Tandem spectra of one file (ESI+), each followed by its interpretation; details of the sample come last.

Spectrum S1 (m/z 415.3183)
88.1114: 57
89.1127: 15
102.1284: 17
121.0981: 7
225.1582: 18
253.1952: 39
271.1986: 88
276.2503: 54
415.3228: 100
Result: The ion is C27H43O3+. This scan alone may not settle the call. Retention time: 185 s.

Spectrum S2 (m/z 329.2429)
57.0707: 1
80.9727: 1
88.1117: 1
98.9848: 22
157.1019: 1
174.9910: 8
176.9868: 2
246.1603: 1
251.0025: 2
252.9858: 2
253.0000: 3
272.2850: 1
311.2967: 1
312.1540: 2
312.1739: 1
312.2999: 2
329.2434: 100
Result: By mass alone: 88.1117 C5H14N+, 57.0707 C4H9+. Retention time: 188 s.

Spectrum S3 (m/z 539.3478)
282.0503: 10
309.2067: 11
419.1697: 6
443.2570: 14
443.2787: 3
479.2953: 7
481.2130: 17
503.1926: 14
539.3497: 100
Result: Tentative composition C27H52N2NaO5S+. This ion alone may not settle the call. Retention time: 190 s.

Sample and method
Source: Mus musculus
Health: diabetic
Genotype: db/db
Material: sciatic nerve
Enos background: +/+
Study: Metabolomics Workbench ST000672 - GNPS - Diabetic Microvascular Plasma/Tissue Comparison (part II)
Tags: Metabolomics Workbench, ST000672, MS analysis
